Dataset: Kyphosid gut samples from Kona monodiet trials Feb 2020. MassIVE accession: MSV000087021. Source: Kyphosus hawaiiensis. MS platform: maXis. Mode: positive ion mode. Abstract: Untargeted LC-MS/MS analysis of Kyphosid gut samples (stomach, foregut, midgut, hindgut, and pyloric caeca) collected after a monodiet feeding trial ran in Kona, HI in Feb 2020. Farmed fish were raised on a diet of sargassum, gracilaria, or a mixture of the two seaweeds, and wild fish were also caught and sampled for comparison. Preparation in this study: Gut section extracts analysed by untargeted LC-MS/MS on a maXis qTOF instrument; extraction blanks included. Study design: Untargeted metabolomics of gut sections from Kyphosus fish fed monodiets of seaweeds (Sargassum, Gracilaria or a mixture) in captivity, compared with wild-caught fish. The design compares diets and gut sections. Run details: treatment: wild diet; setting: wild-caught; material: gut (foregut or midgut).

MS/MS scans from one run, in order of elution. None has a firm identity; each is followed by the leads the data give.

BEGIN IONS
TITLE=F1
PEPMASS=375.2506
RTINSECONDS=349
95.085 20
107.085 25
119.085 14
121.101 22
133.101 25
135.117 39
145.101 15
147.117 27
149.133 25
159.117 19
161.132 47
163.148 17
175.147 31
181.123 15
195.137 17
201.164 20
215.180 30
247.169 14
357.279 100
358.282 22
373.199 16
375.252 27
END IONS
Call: Ion formula probably C23H35O4+.
Peaks: 375.252 C23H35O4+ (precursor); 247.169 C16H23O2+ loss of C7H12O2; 215.180 C16H23+ loss of C7H12O4; 201.164 C15H21+ loss of C8H14O4; 195.137 C12H19O2+ loss of C11H16O2; 175.147 C13H19+; 163.148 C12H19+; 161.132 C12H17+; 159.117 C12H15+; 149.133 C11H17+; 147.117 C11H15+; 145.101 C11H13+; 135.117 C10H15+; 133.101 C10H13+; 121.101 C9H13+; 119.085 C9H11+; 107.085 C8H11+; 95.085 C7H11+

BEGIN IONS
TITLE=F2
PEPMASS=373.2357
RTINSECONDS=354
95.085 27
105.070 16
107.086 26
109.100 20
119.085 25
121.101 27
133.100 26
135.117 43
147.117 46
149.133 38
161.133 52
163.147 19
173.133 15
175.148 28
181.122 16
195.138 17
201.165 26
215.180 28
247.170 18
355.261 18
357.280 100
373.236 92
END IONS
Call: C21H34NaO4+; most likely C21H34O4 as [M+Na]+. No structure assigned.
Possible structures for C21H34O4 [M+Na]+ (probability): Tetrahydrocorticosterone, CC12CC(O)C3C(CCC4CC(O)CCC43C)C1CCC2C(=O)CO (0.21); 3,16,17-trihydroxy-17-acetyl-androstane, CC(=O)C1(O)C(O)CC2C3CCC4CC(O)CCC4(C)C3CCC21C (0.07); COC(=O)C1CC(O)C2C3CCC4CC(O)CCC4(C)C3CCC12C (0.06); COC(=O)C1CCC2C3CCC4CC(O)CCC4(C)C3CC(O)C12C (0.05); none of these (0.61)
Peaks: 373.236 C21H34NaO4+ (precursor); 247.170 C16H23O2+ loss of C5H11NaO2; 195.138 C12H19O2+ loss of C9H15NaO2; 181.122 C11H17O2+ loss of C10H17NaO2; 175.148 C13H19+ loss of C8H15NaO4; 163.147 C12H19+; 161.133 C12H17+; 149.133 C11H17+; 147.117 C11H15+; 135.117 C10H15+; 133.100 C10H13+; 121.101 C9H13+; 119.085 C9H11+; 109.100 C8H13+; 107.086 C8H11+; 105.070 C8H9+; 95.085 C7H11+

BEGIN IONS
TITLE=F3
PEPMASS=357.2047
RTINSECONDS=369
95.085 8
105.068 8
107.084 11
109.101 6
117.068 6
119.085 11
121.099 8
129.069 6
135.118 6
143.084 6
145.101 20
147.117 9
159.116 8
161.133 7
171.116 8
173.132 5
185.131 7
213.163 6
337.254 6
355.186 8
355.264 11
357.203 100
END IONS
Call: C20H30NaO4+; most likely C20H30O4 as [M+Na]+. No structure assigned.
Peaks: 357.203 C20H30NaO4+ (precursor); 213.163 C16H21+ loss of C4H9NaO4; 185.131 C14H17+ loss of C6H13NaO4; 173.132 C13H17+ loss of C7H13NaO4; 171.116 C13H15+ loss of C7H15NaO4; 159.116 C12H15+ loss of C8H15NaO4; 147.117 C11H15+; 145.101 C11H13+; 143.084 C11H11+; 129.069 C10H9+; 119.085 C9H11+; 109.101 C8H13+; 95.085 C7H11+

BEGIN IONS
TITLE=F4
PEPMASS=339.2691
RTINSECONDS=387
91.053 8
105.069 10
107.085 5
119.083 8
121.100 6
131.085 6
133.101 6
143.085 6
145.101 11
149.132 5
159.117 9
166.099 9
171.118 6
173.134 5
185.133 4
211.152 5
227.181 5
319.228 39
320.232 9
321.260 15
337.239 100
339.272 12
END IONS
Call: Small ions: 159.117 C12H15+, 149.132 C11H17+, 145.101 C11H13+, 143.085 C11H11+, 133.101 C10H13+, 131.085 C10H11+, 121.100 C9H13+, 105.069 C8H9+, 91.053 C7H7+. Formula: undetermined. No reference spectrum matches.

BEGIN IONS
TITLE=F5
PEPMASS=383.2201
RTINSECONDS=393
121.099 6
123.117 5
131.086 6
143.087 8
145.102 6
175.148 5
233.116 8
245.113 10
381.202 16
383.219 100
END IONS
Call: C22H32NaO4+; most likely C22H32O4 as [M+Na]+. No structure assigned.
Peaks: 383.219 C22H32NaO4+ (precursor); 245.113 C13H18NaO3+ loss of C9H14O; 233.116 C14H17O3+ loss of C8H15NaO; 175.148 C13H19+; 131.086 C10H11+; 123.117 C9H15+

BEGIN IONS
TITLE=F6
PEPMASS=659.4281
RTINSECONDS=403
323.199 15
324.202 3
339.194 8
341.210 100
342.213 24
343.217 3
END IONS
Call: Ion formula probably C40H60NaO6+.

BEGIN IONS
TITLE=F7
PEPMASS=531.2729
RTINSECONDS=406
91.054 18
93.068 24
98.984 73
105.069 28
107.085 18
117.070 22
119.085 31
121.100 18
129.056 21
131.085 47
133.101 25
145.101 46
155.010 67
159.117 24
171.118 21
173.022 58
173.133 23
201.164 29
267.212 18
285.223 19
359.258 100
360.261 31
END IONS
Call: Tentatively the lipid LPG 20:5 (C26H43O9P, [M+H]+).
Peaks: 359.258 C23H35O3+ loss of C3H9O6P; 201.164 C15H21+; 173.133 C13H17+; 159.117 C12H15+; 155.010 C3H8O5P+; 145.101 C11H13+; 133.101 C10H13+; 131.085 C10H11+; 121.100 C9H13+; 119.085 C9H11+; 117.070 C9H9+; 107.085 C8H11+; 105.069 C8H9+; 98.984 H4O4P+; 91.054 C7H7+

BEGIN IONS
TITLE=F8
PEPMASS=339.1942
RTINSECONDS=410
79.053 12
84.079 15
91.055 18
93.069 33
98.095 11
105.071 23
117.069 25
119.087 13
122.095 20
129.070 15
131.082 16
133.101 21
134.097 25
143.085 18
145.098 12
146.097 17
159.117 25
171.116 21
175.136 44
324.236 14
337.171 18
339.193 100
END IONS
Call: Small ions: 171.116 C13H15+, 159.117 C12H15+, 143.085 C11H11+, 133.101 C10H13+, 129.070 C10H9+, 117.069 C9H9+, 98.095 C6H12N+, 93.069 C7H9+, 91.055 C7H7+, 79.053 C6H7+. Commonly read as 91.055 (benzyl or tropylium), though other structures fit. Formula: undetermined. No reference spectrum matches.

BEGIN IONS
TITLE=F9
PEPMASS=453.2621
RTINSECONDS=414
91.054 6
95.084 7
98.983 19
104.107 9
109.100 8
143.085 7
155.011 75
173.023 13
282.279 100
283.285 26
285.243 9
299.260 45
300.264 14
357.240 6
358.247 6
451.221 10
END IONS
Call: Ion formula probably C21H42O8P+. This ion alone may not settle the call.

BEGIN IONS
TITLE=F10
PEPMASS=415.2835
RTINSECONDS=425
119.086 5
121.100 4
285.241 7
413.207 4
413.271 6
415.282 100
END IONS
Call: Ion formula probably C24H40NaO4+.
Possible structures for C24H40O4 [M+Na]+ (probability): ChenoDeoxyCholic acid, CC(CCC(=O)O)C1CCC2C3C(O)CC4CC(O)CCC4(C)C3CCC12C (0.32); none of these (0.68)
Peaks: 415.282 C24H40NaO4+ (precursor); 285.241 C17H33O3+ loss of C7H7NaO; 121.100 C9H13+; 119.086 C9H11+

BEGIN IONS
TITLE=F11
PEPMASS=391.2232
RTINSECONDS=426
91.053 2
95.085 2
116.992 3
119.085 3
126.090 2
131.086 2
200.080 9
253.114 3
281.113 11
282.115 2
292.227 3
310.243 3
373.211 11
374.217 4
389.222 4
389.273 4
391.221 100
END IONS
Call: Neutral losses: H2O to 373.211. Small ions: 131.086 C10H11+, 119.085 C9H11+, 95.085 C7H11+. Formula: undetermined. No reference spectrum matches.

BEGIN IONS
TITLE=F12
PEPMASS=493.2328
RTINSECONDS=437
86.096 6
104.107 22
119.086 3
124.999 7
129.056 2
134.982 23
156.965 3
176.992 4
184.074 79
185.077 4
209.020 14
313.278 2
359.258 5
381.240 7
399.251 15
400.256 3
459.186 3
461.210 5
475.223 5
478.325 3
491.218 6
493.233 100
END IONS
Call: Small ions: 104.107 C5H14NO+, 86.096 C5H12N+. Commonly read as 104.107 (choline), though other structures fit. Formula: undetermined. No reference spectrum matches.

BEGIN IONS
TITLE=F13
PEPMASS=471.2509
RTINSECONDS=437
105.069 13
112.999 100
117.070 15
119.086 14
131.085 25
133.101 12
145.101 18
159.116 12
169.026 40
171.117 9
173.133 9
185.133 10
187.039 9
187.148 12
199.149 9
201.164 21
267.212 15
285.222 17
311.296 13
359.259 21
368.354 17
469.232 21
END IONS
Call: Small ions: 171.117 C13H15+, 159.116 C12H15+, 145.101 C11H13+, 133.101 C10H13+, 131.085 C10H11+, 119.086 C9H11+, 117.070 C9H9+, 105.069 C8H9+. Formula: undetermined. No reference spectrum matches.

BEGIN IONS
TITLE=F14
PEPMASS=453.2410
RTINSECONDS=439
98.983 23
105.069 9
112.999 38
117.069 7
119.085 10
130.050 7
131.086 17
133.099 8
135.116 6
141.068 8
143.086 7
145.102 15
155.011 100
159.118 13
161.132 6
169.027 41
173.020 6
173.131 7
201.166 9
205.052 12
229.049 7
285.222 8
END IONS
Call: Small ions: 161.132 C12H17+, 143.086 C11H11+, 135.116 C10H15+, 131.086 C10H11+, 130.050 C5H8NO3+, 119.085 C9H11+, 117.069 C9H9+. Formula: undetermined. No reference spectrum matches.

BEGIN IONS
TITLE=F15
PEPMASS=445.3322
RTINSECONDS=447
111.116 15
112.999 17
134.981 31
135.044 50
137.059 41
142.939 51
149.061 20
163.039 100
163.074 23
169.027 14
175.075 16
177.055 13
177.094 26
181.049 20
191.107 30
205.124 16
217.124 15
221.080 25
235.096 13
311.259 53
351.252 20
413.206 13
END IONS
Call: Small ions: 111.116 C8H15+. Formula: undetermined. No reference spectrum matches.

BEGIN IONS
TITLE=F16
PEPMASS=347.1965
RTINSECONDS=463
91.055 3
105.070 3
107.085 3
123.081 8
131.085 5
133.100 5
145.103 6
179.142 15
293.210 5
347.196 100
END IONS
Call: Small ions: 133.100 C10H13+, 131.085 C10H11+, 123.081 C8H11O+, 107.085 C8H11+, 105.070 C8H9+. Formula: undetermined. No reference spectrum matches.

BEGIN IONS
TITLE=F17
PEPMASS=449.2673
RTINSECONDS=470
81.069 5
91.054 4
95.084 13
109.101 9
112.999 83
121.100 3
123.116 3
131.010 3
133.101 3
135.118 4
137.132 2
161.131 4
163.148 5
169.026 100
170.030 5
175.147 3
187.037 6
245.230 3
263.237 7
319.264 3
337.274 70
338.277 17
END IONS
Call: Tentatively CCCCCC=CCC=CCCCCCCCC(=O)OCC(O)COP(=O)(O)OC or a related isomer (C22H41O7P, [M+H]+). Likely class: Glycerophospholipids.
Possible structures for C22H41O7P [M+H]+ (probability): CCCCCC=CCC=CCCCCCCCC(=O)OCC(O)COP(=O)(O)OC (0.57); CCCCCC=CCC=CCCCCCCCC(=O)OC(CO)COP(=O)(O)OC (in silico) (0.04); none of these (0.39)
Peaks: 337.274 C21H37O3+ loss of CH5O4P; 263.237 C18H31O+ loss of C4H11O6P; 187.037 C4H12O6P+; 169.026 C4H10O5P+; 163.148 C12H19+; 161.131 C12H17+; 112.999 CH6O4P+; 109.101 C8H13+; 95.084 C7H11+; 91.054 C7H7+; 81.069 C6H9+

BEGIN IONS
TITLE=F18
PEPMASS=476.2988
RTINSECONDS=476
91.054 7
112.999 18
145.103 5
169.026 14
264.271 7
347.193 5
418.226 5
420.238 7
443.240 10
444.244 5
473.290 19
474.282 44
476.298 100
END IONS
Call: Ion formula probably C25H43NNaO6+.

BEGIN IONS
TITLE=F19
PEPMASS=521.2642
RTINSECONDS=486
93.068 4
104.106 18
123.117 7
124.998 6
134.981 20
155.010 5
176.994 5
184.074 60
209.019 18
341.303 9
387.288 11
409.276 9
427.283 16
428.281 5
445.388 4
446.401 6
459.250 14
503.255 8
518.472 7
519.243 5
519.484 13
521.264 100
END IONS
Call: Small ions: 123.117 C9H15+, 104.106 C5H14NO+. Commonly read as 104.106 (choline), though other structures fit. Formula: undetermined. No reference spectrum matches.

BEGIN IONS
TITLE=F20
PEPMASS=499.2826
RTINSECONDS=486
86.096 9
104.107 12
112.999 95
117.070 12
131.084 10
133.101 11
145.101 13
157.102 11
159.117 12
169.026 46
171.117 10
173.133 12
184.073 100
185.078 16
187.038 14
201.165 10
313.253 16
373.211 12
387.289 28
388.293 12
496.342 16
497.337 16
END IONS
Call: Small ions: 173.133 C13H17+, 171.117 C13H15+, 159.117 C12H15+, 145.101 C11H13+, 133.101 C10H13+, 117.070 C9H9+, 104.107 C5H14NO+, 86.096 C5H12N+. Formula: undetermined. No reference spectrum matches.

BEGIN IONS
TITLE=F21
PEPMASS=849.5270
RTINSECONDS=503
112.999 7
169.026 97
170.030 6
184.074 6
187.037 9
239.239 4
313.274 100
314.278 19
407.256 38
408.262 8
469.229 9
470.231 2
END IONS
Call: Ion formula probably C40H83O14P2+.
Peaks: 313.274 C19H37O3+; 187.037 C4H12O6P+; 169.026 C4H10O5P+; 112.999 CH6O4P+

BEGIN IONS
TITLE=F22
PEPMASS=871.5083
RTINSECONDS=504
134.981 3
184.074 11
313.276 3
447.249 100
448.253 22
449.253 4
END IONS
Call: Ion formula probably C40H82NaO14P2+.
